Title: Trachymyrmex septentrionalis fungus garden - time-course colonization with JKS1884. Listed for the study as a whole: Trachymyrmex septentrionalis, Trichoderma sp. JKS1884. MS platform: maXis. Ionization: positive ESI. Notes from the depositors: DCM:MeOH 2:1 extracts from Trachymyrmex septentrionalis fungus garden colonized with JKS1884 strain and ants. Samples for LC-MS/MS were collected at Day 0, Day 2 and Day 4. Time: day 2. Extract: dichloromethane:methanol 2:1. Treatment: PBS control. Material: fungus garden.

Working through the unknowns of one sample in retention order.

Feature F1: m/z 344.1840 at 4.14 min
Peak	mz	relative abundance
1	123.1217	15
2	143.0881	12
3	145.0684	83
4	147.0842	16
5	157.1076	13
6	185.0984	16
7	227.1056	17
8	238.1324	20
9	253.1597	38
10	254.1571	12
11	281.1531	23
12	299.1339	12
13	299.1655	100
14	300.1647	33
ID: Ion formula probably C20H26NO4+. Much of the strong signal is not assigned to this ion.

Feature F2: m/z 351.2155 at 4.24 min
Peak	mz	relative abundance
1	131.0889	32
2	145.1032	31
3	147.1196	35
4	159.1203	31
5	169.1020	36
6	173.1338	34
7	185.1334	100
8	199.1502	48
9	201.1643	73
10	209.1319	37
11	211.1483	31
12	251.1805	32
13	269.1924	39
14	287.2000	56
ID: Ion formula C20H31O5+; adduct and structure open. This scan alone may not settle the call.

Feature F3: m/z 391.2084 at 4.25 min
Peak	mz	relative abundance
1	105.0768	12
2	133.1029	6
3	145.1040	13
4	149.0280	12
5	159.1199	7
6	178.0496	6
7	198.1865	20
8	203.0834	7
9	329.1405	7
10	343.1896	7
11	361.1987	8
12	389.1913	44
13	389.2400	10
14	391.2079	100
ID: Low-mass fragments fit 133.1029 C10H13+.

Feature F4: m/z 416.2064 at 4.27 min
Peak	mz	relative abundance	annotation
1	145.0687	23
2	146.0703	5
3	147.0811	11	C10H11O+
4	159.0493	6
5	198.0959	5
6	225.1629	7
7	253.1595	25	C18H21O+ loss of C5H9NO5
8	254.1639	5
9	281.1536	7	C19H21O2+ loss of C4H9NO4
10	299.1648	100	C19H23O3+ loss of C4H7NO3
11	300.1657	19
12	327.1537	7
13	373.1881	5
14	391.2108	5
ID: Ion formula probably C23H30NO6+. Confidence 0.82.

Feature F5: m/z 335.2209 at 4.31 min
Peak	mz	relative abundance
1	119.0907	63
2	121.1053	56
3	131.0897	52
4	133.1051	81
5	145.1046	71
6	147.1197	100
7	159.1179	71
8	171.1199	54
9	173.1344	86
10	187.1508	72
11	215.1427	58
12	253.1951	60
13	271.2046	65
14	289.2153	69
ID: C20H31O4+; most likely C20H30O4 as [M+H]+. No structure assigned. Much of the strong signal is not assigned to this ion.

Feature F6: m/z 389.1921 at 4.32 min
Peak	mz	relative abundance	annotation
1	119.0853	10	C9H11+
2	143.0501	19	C10H7O+
3	159.1172	9	C12H15+
4	174.0536	10
5	179.1422	9	C10H20NaO+
6	187.0785	9
7	213.1373	10
8	215.1138	10
9	227.1757	14
10	229.1589	9
11	297.1495	68
12	298.1583	20	C19H22O3+•
13	387.1759	16
14	389.1934	100	precursor
ID: Ion formula probably C20H30NaO6+. Confidence 0.87.

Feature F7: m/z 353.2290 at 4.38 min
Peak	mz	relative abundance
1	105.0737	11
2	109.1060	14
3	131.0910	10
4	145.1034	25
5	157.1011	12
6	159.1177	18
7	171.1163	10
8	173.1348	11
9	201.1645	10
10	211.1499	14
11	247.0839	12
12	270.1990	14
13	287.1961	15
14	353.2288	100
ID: Low-mass fragments fit 159.1177 C12H15+.

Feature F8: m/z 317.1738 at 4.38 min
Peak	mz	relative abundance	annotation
1	145.0692	8
2	145.1041	15
3	147.0850	7
4	157.0667	8
5	171.0828	19
6	189.0918	100	C12H13O2+ loss of C7H12O2
7	190.0951	8
8	195.1192	6	C15H15+ loss of C4H10O4
9	201.0924	14	C13H13O2+ loss of C6H12O2
10	209.1333	9	C16H17+ loss of C3H8O4
11	215.1064	9	C14H15O2+ loss of C5H10O2
12	227.1446	9	C16H19O+ loss of C3H6O3
13	315.1971	11
14	317.1692	11
ID: C19H25O4+; most likely C19H24O4 as [M+H]+. No structure assigned. This scan alone may not settle the call. Confidence 0.77.

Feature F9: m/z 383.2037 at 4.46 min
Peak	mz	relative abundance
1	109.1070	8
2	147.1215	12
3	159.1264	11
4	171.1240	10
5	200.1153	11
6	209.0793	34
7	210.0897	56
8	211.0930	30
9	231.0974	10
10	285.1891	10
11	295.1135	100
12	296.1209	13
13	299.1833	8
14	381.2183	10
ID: No confident match or formula.

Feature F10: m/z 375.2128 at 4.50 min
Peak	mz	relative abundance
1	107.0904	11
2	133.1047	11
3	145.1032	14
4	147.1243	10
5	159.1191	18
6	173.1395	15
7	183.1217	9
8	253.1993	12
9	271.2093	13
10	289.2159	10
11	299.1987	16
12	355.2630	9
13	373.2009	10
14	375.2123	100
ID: Losses from the precursor: C3H2O3 to 289.2159. Low-mass fragments fit 173.1395 C7H17N4O+, 147.1243 C5H15N4O+.

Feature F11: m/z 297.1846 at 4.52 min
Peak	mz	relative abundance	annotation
1	131.0900	14
2	145.1039	100
3	146.1079	14
4	157.1018	16	C12H13+ loss of C8H12O2
5	181.1030	25	C14H13+ loss of C6H12O2
6	183.1176	24	C14H15+ loss of C6H10O2
7	195.1181	72	C15H15+ loss of C5H10O2
8	196.1246	16	C15H16+•
9	209.1329	28	C16H17+ loss of C4H8O2
10	236.1556	61	C18H20+•
11	237.1625	42
12	251.1786	40
13	282.1621	37	C19H22O2+•
14	297.1851	54	precursor
ID: Ion formula C20H25O2+; adduct and structure open. Confidence 1.00.
Structure candidates, most likely first: 7% 15-Hydroxy-6-en-dehydroabietic acid, CC(C)(O)c1ccc2c(c1)C=CC1C(C)(C(=O)O)CCCC21C as [M+H-H2O]+ | 5% C=C(C)c1ccc2c(c1)C=CC1C(C)(C(=O)O)CCCC21C as [M+H]+ | 88% other

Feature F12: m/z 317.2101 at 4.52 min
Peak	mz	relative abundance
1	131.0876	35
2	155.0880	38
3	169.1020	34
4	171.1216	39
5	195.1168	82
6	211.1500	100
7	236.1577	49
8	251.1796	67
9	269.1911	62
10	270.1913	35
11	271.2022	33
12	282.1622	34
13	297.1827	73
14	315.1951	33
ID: C20H29O3+; most likely C20H28O3 as [M+H]+. No structure assigned.

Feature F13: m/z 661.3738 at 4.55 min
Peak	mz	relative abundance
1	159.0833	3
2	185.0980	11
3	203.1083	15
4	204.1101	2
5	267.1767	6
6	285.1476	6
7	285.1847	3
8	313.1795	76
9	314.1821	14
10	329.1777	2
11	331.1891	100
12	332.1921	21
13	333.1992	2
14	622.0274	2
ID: Ion formula probably C40H53O8+. Another ion of the same compound would help confirm this.

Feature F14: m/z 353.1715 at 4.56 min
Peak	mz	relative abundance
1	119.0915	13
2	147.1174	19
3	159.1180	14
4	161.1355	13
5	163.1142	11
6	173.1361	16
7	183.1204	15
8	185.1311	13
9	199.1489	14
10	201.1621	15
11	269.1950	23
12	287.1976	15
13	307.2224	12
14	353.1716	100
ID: Ion formula probably C20H26NaO4+.

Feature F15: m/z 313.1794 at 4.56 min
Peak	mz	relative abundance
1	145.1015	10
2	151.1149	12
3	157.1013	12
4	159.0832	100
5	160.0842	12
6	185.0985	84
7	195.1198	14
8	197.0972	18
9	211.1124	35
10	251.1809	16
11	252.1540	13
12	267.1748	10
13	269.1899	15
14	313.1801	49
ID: Ion formula probably C20H25O3+. Another ion of the same compound would help confirm this. Much of the strong signal is not assigned to this ion.
